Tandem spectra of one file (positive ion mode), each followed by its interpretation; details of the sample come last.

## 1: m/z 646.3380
'105.0334','0.13'(C7H5O+) '175.1116','0.07'(C12H15O+) '203.1065','0.03' '211.1481','0.04' '229.1579','0.03' '239.1790','0.03' '241.1578','0.05'(C17H21O+) '253.1940','0.04' '257.1880','0.05'(C18H25O+) '259.1674','0.07'(C17H23O2+) '271.2048','0.09'(C19H27O+) '281.1889','0.21'(C20H25O+) '282.1914','0.03' '299.1997','1.00'(C20H27O2+) '300.2027','0.12' '317.2101','0.12'(C20H29O3+) '359.2200','0.04'(C22H31O4+) '421.2347','0.04'(C27H33O4+)
Ion formula probably C38H48NO8+. (p = 0.88). Observed at 7.6 min.

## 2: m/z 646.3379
'105.0334','0.17'(C7H5O+) '175.1108','0.08'(C12H15O+) '197.1313','0.03' '203.1065','0.03' '211.1483','0.04' '213.1269','0.03' '229.1570','0.05'(C16H21O+) '239.1787','0.04'(C18H23+) '241.1574','0.07'(C17H21O+) '253.1932','0.05'(C19H25+) '257.1881','0.05'(C18H25O+) '259.1680','0.11'(C17H23O2+) '271.2049','0.10'(C19H27O+) '281.1891','0.22'(C20H25O+) '299.1996','1.00'(C20H27O2+) '300.2015','0.13' '317.2095','0.10'(C20H29O3+) '359.2202','0.04'
Ion formula probably C38H48NO8+. (p = 0.88). Observed at 7.6 min.

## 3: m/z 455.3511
'121.1006','0.07' '135.1174','0.05'(C10H15+) '159.1177','0.05' '161.1319','0.05'(C12H17+) '201.1679','0.06' '203.1775','0.06'(C15H23+) '213.1653','0.04' '225.1616','0.11'(C17H21+) '227.1770','0.04' '243.1743','0.04'(C17H23O+) '379.2982','0.19'(C27H39O+ (C3H8O2 lost)) '380.2957','0.04' '395.2941','0.10'(C27H39O2+ (C3H8O lost)) '397.3060','0.25' '398.3072','0.04' '437.3383','0.11'(C30H45O2+ (H2O lost)) '439.3525','0.05' '455.3504','1.00'(C30H47O3+ precursor)
C30H47O3+; most likely C30H46O3 as [M+H]+. No structure assigned. A better scan would help confirm this. (p = 0.76). Observed at 7.6 min.

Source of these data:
Source given for the study: eudicotyledons
MS platform: Maxis II q-TOF
Preparation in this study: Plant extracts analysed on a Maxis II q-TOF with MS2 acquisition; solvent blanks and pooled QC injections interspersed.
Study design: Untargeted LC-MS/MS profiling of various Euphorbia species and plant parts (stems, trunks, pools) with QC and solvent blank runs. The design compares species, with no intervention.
Data set: Various plant parts
